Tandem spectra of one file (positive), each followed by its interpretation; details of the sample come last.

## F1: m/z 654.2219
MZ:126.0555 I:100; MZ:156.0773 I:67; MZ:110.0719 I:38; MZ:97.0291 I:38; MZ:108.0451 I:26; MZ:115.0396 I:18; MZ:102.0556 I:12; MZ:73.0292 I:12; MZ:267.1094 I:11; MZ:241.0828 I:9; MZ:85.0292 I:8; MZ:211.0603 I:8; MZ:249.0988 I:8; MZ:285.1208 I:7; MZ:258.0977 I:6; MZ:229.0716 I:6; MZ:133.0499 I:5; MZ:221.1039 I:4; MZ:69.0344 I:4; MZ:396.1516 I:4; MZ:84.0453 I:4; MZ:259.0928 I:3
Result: Fragments with one fitting formula: 156.0773 C6H10N3O2+, 126.0555 C6H8NO2+, 115.0396 C5H7O3+, 110.0719 C5H8N3+, 108.0451 C6H6NO+, 102.0556 C4H8NO2+, 97.0291 C5H5O2+, 85.0292 C4H5O2+, 73.0292 C3H5O2+. Possible markers: 110.0719 (histidine immonium). RT = 300 s

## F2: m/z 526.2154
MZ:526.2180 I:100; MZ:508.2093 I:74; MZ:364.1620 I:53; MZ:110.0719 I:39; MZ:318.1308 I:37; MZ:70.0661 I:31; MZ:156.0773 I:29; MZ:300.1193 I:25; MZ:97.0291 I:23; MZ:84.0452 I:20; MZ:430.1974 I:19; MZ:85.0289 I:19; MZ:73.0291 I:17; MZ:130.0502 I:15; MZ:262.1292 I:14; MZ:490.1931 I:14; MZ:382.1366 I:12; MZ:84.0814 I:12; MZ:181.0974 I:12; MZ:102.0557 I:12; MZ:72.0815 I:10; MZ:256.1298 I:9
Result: Fragments with one fitting formula: 156.0773 C6H10N3O2+, 130.0502 C5H8NO3+, 110.0719 C5H8N3+, 102.0557 C4H8NO2+, 97.0291 C5H5O2+, 85.0289 C4H5O2+, 84.0814 C5H10N+, 84.0452 C4H6NO+, 73.0291 C3H5O2+, 72.0815 C4H10N+, 70.0661 C4H8N+. Possible markers: 110.0719 (histidine immonium), 84.0814 (lysine or pipecolate immonium), 84.0452 (glutamate or glutamine fragment). RT = 300 s

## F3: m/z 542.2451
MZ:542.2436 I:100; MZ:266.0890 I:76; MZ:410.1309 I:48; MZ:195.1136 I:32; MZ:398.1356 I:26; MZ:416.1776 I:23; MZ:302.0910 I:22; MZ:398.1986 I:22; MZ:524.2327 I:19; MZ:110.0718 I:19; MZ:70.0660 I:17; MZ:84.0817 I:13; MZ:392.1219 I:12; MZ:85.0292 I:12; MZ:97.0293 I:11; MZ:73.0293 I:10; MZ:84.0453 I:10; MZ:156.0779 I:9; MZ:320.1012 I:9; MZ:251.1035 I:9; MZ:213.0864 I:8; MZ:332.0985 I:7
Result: Fragments with one fitting formula: 110.0718 C5H8N3+, 97.0293 C5H5O2+, 85.0292 C4H5O2+, 84.0817 C5H10N+, 84.0453 C4H6NO+, 73.0293 C3H5O2+, 70.0660 C4H8N+. Possible markers: 110.0718 (histidine immonium), 84.0817 (lysine or pipecolate immonium), 70.0660 (proline immonium). RT = 300 s

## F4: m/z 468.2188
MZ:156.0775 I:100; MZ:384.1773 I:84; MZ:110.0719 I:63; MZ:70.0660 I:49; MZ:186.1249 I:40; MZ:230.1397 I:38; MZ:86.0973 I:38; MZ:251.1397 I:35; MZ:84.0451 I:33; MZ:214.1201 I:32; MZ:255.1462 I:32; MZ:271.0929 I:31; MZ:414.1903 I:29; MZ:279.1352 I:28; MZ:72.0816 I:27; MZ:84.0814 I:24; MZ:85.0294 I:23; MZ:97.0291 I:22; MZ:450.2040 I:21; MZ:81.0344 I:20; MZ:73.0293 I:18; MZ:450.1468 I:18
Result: Mass differences fit 3 H2O to 414.1903. Fragments with one fitting formula: 156.0775 C6H10N3O2+, 110.0719 C5H8N3+, 97.0291 C5H5O2+, 86.0973 C5H12N+, 85.0294 C4H5O2+, 84.0814 C5H10N+, 84.0451 C4H6NO+, 81.0344 C5H5O+, 73.0293 C3H5O2+, 72.0816 C4H10N+, 70.0660 C4H8N+. Possible markers: 110.0719 (histidine immonium), 86.0973 (leucine or isoleucine immonium), 84.0814 (lysine or pipecolate immonium). Formula candidates: C18H34N3O11+ (83% of fragment height). RT = 300 s

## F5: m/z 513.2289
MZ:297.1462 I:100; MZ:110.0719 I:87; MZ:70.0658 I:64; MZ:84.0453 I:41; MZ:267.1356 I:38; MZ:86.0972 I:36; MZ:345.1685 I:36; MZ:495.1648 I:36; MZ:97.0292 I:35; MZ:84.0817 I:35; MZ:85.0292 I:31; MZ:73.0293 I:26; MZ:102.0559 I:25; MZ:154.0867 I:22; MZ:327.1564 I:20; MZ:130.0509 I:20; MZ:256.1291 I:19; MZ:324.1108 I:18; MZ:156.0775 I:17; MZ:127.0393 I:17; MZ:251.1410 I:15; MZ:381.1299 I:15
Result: Fragments with one fitting formula: 156.0775 C6H10N3O2+, 154.0867 C8H12NO2+, 130.0509 C5H8NO3+, 127.0393 C6H7O3+, 110.0719 C5H8N3+, 102.0559 C4H8NO2+, 97.0292 C5H5O2+, 86.0972 C5H12N+, 85.0292 C4H5O2+, 84.0817 C5H10N+, 84.0453 C4H6NO+, 73.0293 C3H5O2+, 70.0658 C4H8N+. Possible markers: 110.0719 (histidine immonium), 86.0972 (leucine or isoleucine immonium), 84.0817 (lysine or pipecolate immonium). RT = 300 s

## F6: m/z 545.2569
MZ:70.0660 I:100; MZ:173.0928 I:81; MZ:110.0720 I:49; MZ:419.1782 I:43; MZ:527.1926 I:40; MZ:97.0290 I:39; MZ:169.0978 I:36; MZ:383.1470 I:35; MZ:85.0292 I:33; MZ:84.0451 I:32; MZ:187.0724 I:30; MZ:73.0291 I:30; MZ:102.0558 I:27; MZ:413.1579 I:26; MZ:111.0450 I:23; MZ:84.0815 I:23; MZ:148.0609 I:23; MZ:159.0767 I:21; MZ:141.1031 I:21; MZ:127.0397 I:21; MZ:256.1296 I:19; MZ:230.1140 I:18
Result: Fragments with one fitting formula: 173.0928 C7H13N2O3+, 169.0978 C8H13N2O2+, 159.0767 C6H11N2O3+, 141.1031 C7H13N2O+, 127.0397 C6H7O3+, 111.0450 C6H7O2+, 110.0720 C5H8N3+, 102.0558 C4H8NO2+, 97.0290 C5H5O2+, 85.0292 C4H5O2+, 84.0815 C5H10N+, 84.0451 C4H6NO+, 73.0291 C3H5O2+, 70.0660 C4H8N+. Possible markers: 110.0720 (histidine immonium), 84.0815 (lysine or pipecolate immonium), 84.0451 (glutamate or glutamine fragment). RT = 300 s

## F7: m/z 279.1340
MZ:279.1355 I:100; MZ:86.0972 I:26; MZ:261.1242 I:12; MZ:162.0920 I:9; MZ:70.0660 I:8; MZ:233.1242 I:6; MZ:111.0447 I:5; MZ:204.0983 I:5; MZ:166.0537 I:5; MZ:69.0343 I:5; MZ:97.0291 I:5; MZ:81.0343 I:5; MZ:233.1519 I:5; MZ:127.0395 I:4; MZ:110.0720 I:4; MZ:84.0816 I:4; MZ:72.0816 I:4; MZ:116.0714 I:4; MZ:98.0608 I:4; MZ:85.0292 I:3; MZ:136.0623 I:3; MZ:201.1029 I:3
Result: Ion formula probably C14H19N2O4+. A better scan would help confirm this. Estimated probability 0.80. RT = 300 s.
Fragment ions: 69.0343: C4H5O+ | 70.0660: C4H8N+ | 72.0816: C4H10N+ | 81.0343: C5H5O+ | 84.0816: C5H10N+ | 85.0292: C4H5O2+ | 86.0972: C5H12N+ | 97.0291: C5H5O2+ | 98.0608: C5H8NO+ | 111.0447: C6H7O2+ | 116.0714: C5H10NO2+ | 127.0395: C6H7O3+ | 162.0920: C10H12NO+ | 166.0537: C11H6N2+• | 201.1029: C12H13N2O+ loss of C2H6O3 | 261.1242: C14H17N2O3+ loss of H2O | 279.1355: C14H19N2O4+ precursor

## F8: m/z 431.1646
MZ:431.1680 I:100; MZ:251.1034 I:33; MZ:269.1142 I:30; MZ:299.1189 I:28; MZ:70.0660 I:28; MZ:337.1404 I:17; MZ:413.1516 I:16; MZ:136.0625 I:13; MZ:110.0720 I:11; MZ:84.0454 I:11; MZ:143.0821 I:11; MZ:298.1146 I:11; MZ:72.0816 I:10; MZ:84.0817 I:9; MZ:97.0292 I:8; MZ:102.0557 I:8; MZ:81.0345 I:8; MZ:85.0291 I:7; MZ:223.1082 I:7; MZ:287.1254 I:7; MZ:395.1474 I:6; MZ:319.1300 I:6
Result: Mass differences fit C6H10O5 to 269.1142, C6H12O6 to 251.1034. Fragments with one fitting formula: 143.0821 C6H11N2O2+, 136.0625 C5H6N5+, 110.0720 C5H8N3+, 102.0557 C4H8NO2+, 97.0292 C5H5O2+, 85.0291 C4H5O2+, 84.0817 C5H10N+, 84.0454 C4H6NO+, 81.0345 C5H5O+, 72.0816 C4H10N+, 70.0660 C4H8N+. Possible markers: 136.0625 (protonated adenine), 110.0720 (histidine immonium), 84.0817 (lysine or pipecolate immonium). RT = 300 s

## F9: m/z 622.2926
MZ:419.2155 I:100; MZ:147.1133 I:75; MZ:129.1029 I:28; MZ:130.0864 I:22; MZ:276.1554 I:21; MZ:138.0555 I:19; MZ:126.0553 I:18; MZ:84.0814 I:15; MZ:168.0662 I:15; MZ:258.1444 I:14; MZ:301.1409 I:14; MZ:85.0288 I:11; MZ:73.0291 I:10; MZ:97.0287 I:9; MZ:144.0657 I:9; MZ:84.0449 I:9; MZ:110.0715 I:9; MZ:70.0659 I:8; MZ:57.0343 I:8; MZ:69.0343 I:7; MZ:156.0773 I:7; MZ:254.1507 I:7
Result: Tentatively CC(=O)NC1C(O)OC(CO)C(O)C1OC(C)C(=O)NC(C)C(=O)NC(CCC(=O)NC(CCCCN)C(=O)O)C(=O)O or a related isomer (C25H43N5O13, [M+H]+). Class: Saccharolipids. Estimated probability 0.52. RT = 300 s.
Fragment ions: 57.0343: C3H5O+ | 69.0343: C4H5O+ | 70.0659: C4H8N+ | 73.0291: C3H5O2+ | 84.0449: C4H6NO+ | 84.0814: C5H10N+ | 85.0288: C4H5O2+ | 97.0287: C5H5O2+ | 110.0715: C5H8N3+ | 126.0553: C6H8NO2+ | 129.1029: C6H13N2O+ | 130.0864: C6H12NO2+ | 138.0555: C7H8NO2+ | 144.0657: C6H10NO3+ | 147.1133: C6H15N2O2+ | 156.0773: C6H10N3O2+ | 168.0662: C8H10NO3+ | 254.1507: C12H20N3O3+ | 301.1409: C13H21N2O6+ | 419.2155: C17H31N4O8+
Structure candidates for C25H43N5O13 [M+H]+, most likely first: CC(=O)NC1C(O)OC(CO)C(O)C1OC(C)C(=O)NC(C)C(=O)NC(CCC(=O)NC(CCCCN)C(=O)O)C(=O)O, p=0.16 | none of these, p=0.84

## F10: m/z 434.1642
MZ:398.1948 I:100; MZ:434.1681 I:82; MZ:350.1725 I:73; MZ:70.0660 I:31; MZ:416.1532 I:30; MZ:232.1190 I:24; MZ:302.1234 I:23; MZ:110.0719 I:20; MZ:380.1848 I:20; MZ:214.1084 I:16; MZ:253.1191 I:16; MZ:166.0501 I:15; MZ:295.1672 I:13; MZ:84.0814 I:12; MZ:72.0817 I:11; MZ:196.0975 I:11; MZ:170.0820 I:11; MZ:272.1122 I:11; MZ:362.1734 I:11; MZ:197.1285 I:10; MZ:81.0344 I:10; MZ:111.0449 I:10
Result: Ion formula probably C17H25N5NaO7+. Another ion of the same compound would help confirm this. Estimated probability 0.65. RT = 300 s.
Fragment ions: 70.0660: C4H8N+ | 72.0817: C4H10N+ | 81.0344: C5H5O+ | 84.0814: C5H10N+ | 110.0719: C5H8N3+ | 111.0449: C6H7O2+ | 166.0501: C8H8NO3+ | 170.0820: C8H12NO3+ | 196.0975: C10H14NO3+ | 197.1285: C10H17N2O2+ | 214.1084: C10H16NO4+ | 232.1190: C10H18NO5+ | 253.1191: C12H17N2O4+ | 295.1672: C15H23N2O4+ | 302.1234: C12H17N5NaO3+ | 350.1725: C17H24N3O5+ loss of HN2NaO2 | 434.1681: C17H25N5NaO7+ precursor

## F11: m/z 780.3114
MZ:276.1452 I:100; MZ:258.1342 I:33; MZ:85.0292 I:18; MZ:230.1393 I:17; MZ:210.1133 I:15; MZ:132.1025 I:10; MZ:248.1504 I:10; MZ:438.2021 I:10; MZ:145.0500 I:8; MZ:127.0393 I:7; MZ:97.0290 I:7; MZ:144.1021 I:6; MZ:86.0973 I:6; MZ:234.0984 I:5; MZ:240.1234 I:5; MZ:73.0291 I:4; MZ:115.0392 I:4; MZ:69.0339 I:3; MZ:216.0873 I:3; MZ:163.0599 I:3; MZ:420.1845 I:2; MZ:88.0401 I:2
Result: C30H54NO22+; most likely C30H53NO22 as [M+H]+. No structure assigned. Estimated probability 0.87. RT = 301 s.
Fragment ions: 73.0291: C3H5O2+ | 85.0292: C4H5O2+ | 86.0973: C5H12N+ | 97.0290: C5H5O2+ | 127.0393: C6H7O3+ | 132.1025: C6H14NO2+ | 144.1021: C7H14NO2+ | 145.0500: C6H9O4+ | 210.1133: C11H16NO3+ | 230.1393: C11H20NO4+ | 234.0984: C9H16NO6+ | 240.1234: C12H18NO4+ | 248.1504: C11H22NO5+ | 258.1342: C12H20NO5+ | 276.1452: C12H22NO6+

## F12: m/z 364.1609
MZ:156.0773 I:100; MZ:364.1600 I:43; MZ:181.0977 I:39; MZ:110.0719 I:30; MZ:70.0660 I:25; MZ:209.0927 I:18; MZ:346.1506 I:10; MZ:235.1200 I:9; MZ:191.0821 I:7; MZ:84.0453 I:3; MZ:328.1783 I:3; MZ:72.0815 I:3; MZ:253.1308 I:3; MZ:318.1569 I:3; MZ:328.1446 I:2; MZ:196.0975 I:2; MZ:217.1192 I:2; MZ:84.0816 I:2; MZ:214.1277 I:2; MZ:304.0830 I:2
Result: C16H22N5O5+; most likely C16H21N5O5 as [M+H]+. No structure assigned. Estimated probability 0.87. RT = 301 s.
Fragment ions: 70.0660: C4H8N+ | 110.0719: C5H8N3+ | 156.0773: C6H10N3O2+ | 181.0977: C9H13N2O2+ | 191.0821: C10H11N2O2+ | 209.0927: C10H13N2O3+ | 235.1200: C11H15N4O2+ | 364.1600: C16H22N5O5+ precursor
Structure candidates, most likely first: O=C1CCC(C(=O)N2CCCC2C(=O)NC(Cc2cnc[nH]2)C(=O)O)N1 as [M+H]+ (in silico), p=0.17 | NC(CCC(=O)O)C(=O)N1CCCC1C(=O)NC(Cc1cnc[nH]1)C(=O)O as [M+H-H2O]+, p=0.08 | O=C1CCC(C(=O)NC(CC2C=NC=N2)C(=O)N2CCCC2C(=O)O)N1 as [M+H]+, p=0.03 | none of these, p=0.72

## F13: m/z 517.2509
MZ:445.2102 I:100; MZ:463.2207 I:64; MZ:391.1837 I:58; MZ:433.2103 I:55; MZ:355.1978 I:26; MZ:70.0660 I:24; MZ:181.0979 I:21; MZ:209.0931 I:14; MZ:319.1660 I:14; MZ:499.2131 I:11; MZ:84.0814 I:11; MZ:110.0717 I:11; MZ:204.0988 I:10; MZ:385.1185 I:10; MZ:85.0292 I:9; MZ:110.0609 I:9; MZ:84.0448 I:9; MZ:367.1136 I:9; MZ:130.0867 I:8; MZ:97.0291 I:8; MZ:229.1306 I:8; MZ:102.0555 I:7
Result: Mass differences fit 3 H2O to 463.2207. Fragments with one fitting formula: 130.0867 C6H12NO2+, 110.0717 C5H8N3+, 110.0609 C6H8NO+, 102.0555 C4H8NO2+, 97.0291 C5H5O2+, 85.0292 C4H5O2+, 84.0814 C5H10N+, 84.0448 C4H6NO+, 70.0660 C4H8N+. Possible markers: 70.0660 (proline immonium). Formula candidates: C22H37N4O10+ (89% of fragment height). RT = 301 s

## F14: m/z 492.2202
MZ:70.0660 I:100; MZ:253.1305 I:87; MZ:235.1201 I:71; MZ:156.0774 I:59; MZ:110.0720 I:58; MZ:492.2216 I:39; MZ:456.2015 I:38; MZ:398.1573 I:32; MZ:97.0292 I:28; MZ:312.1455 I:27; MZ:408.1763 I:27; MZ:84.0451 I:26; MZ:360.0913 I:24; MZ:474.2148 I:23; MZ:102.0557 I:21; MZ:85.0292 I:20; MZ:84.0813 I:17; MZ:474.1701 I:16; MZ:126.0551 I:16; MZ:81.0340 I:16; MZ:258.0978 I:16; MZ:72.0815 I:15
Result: Ion formula probably C21H30N7O7+. Estimated probability 0.56. RT = 301 s.
Fragment ions: 70.0660: C4H8N+ | 72.0815: C4H10N+ | 81.0340: C5H5O+ | 84.0451: C4H6NO+ | 84.0813: C5H10N+ | 85.0292: C4H5O2+ | 97.0292: C5H5O2+ | 102.0557: C4H8NO2+ | 110.0720: C5H8N3+ | 126.0551: C6H8NO2+ | 156.0774: C6H10N3O2+ | 235.1201: C11H15N4O2+ | 253.1305: C11H17N4O3+ | 258.0978: C11H16NO6+ | 312.1455: C15H22NO6+ | 398.1573: C18H20N7O4+ loss of C3H10O3 | 408.1763: C17H24N6O6+• | 456.2015: C21H26N7O5+ loss of 2 H2O | 492.2216: C21H30N7O7+ precursor

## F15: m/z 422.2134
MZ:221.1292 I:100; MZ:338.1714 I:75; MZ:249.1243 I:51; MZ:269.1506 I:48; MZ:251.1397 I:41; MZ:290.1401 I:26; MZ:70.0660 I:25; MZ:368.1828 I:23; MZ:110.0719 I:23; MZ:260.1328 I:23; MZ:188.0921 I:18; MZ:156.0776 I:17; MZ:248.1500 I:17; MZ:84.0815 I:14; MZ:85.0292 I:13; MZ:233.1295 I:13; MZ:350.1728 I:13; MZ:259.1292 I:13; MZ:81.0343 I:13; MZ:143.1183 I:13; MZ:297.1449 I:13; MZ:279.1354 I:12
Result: Mass differences fit 3 H2O to 368.1828. Fragments with one fitting formula: 156.0776 C6H10N3O2+, 143.1183 C7H15N2O+, 110.0719 C5H8N3+, 85.0292 C4H5O2+, 84.0815 C5H10N+, 81.0343 C5H5O+, 70.0660 C4H8N+. Possible markers: 110.0719 (histidine immonium), 70.0660 (proline immonium). RT = 301 s

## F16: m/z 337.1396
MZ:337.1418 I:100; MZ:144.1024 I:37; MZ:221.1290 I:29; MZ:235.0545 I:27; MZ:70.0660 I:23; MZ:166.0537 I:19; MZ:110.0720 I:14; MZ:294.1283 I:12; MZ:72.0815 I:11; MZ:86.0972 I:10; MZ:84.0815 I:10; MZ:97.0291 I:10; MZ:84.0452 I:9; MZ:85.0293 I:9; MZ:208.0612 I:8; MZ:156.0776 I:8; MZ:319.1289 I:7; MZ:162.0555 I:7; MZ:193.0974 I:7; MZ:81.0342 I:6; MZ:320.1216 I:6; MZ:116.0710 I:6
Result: Ion formula probably C16H21N2O6+. Another ion of the same compound would help confirm this. Estimated probability 0.73. RT = 301 s.
Fragment ions: 70.0660: C4H8N+ | 72.0815: C4H10N+ | 81.0342: C5H5O+ | 84.0452: C4H6NO+ | 84.0815: C5H10N+ | 85.0293: C4H5O2+ | 86.0972: C5H12N+ | 97.0291: C5H5O2+ | 116.0710: C5H10NO2+ | 144.1024: C7H14NO2+ | 162.0555: C9H8NO2+ | 166.0537: C11H6N2+• | 193.0974: C10H13N2O2+ | 208.0612: C10H10NO4+ | 221.1290: C12H17N2O2+ | 337.1418: C16H21N2O6+ precursor

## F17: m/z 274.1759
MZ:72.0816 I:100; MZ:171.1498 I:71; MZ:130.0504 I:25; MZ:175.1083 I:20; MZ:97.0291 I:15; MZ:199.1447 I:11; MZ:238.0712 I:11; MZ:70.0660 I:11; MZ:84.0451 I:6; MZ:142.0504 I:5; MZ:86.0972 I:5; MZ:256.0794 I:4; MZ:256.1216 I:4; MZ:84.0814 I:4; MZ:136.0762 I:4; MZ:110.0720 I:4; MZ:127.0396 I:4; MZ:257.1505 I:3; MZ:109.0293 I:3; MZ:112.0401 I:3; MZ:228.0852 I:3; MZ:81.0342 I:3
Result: Tentatively Val-Val-Gly, CC(C)C(N)C(=O)NC(C(=O)NCC(=O)O)C(C)C or a related isomer (C12H23N3O4, [M+H]+). Estimated probability 0.54. RT = 301 s.
Fragment ions: 70.0660: C4H8N+ | 72.0816: C4H10N+ | 84.0451: C4H6NO+ | 86.0972: C5H12N+ | 97.0291: C5H5O2+ | 130.0504: C5H8NO3+ | 142.0504: C6H8NO3+ | 171.1498: C9H19N2O+ | 175.1083: C7H15N2O3+ loss of C5H9NO | 199.1447: C10H19N2O2+ loss of C2H5NO2
Structure candidates for C12H23N3O4 [M+H]+, most likely first: Val-Val-Gly, CC(C)C(N)C(=O)NC(C(=O)NCC(=O)O)C(C)C, p=0.54 | none of these, p=0.46

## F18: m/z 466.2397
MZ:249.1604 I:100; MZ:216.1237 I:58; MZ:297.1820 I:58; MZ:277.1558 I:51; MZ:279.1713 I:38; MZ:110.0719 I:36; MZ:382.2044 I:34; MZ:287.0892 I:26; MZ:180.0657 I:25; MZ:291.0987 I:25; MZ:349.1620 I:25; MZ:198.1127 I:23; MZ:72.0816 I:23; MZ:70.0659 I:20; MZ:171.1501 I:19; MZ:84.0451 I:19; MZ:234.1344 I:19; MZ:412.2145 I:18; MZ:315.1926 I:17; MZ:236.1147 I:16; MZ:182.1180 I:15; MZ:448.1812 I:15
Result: Fragments with one fitting formula: 171.1501 C9H19N2O+, 110.0719 C5H8N3+, 84.0451 C4H6NO+, 72.0816 C4H10N+, 70.0659 C4H8N+. Possible markers: 110.0719 (histidine immonium), 84.0451 (glutamate or glutamine fragment), 70.0659 (proline immonium). RT = 301 s

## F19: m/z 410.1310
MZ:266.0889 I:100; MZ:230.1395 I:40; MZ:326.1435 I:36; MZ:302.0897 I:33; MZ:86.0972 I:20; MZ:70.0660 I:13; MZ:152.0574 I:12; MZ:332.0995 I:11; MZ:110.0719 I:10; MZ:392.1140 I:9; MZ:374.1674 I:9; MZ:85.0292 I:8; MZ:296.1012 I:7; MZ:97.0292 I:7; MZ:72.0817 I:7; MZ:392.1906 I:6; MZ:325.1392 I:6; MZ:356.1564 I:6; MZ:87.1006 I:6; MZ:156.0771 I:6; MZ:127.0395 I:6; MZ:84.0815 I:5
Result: Fragments with one fitting formula: 156.0771 C6H10N3O2+, 127.0395 C6H7O3+, 110.0719 C5H8N3+, 97.0292 C5H5O2+, 86.0972 C5H12N+, 85.0292 C4H5O2+, 84.0815 C5H10N+, 72.0817 C4H10N+, 70.0660 C4H8N+. Possible markers: 86.0972 (leucine or isoleucine immonium). RT = 301 s

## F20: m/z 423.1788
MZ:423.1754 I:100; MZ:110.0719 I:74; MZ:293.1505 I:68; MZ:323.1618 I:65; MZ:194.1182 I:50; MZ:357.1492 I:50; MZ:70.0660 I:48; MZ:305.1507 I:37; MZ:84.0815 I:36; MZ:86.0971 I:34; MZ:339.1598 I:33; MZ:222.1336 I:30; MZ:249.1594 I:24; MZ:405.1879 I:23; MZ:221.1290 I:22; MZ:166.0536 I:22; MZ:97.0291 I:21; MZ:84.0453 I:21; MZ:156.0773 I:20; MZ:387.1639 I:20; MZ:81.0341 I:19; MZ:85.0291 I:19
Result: Fragments with one fitting formula: 156.0773 C6H10N3O2+, 110.0719 C5H8N3+, 97.0291 C5H5O2+, 86.0971 C5H12N+, 85.0291 C4H5O2+, 84.0815 C5H10N+, 84.0453 C4H6NO+, 81.0341 C5H5O+, 70.0660 C4H8N+. Possible markers: 110.0719 (histidine immonium), 86.0971 (leucine or isoleucine immonium), 84.0815 (lysine or pipecolate immonium). RT = 301 s

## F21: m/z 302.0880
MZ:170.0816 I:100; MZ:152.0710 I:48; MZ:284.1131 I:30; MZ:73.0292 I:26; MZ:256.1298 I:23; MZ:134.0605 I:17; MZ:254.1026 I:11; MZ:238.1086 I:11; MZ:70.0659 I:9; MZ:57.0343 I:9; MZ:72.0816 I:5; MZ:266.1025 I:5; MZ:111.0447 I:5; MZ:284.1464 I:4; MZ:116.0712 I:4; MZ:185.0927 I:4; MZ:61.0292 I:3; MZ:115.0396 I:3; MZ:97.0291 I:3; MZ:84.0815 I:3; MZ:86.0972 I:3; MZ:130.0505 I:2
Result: Fragments with one fitting formula: 152.0710 C8H10NO2+, 73.0292 C3H5O2+, 72.0816 C4H10N+, 70.0659 C4H8N+, 57.0343 C3H5O+. RT = 302 s

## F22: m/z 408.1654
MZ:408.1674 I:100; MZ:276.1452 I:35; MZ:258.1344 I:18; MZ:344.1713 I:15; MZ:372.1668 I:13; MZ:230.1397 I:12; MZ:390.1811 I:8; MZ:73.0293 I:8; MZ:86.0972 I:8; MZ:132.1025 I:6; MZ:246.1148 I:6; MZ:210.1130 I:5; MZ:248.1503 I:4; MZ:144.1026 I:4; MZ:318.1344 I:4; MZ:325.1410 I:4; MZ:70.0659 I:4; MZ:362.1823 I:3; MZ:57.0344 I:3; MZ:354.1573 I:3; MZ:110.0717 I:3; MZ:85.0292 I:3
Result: Ion formula probably C20H26NO8+. Estimated probability 0.56. RT = 302 s.
Fragment ions: 57.0344: C3H5O+ | 70.0659: C4H8N+ | 73.0293: C3H5O2+ | 85.0292: C4H5O2+ | 86.0972: C5H12N+ | 132.1025: C6H14NO2+ | 144.1026: C7H14NO2+ | 210.1130: C11H16NO3+ | 230.1397: C11H20NO4+ | 258.1344: C12H20NO5+ | 276.1452: C12H22NO6+ | 318.1344: C17H20NO5+ loss of C3H6O3 | 354.1573: C17H24NO7+ loss of C3H2O | 408.1674: C20H26NO8+ precursor

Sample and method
Source given for the study: cereal vinegar sediment (food)
MS platform: Q Exactive HF-X
This injection: method: positive mode, HSS T3, Q Exactive HF-X; extract: 80% methanol; material: cereal vinegar sediment
Dataset: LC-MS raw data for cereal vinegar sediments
Tags: cereal vinegar sediment, LC-MS
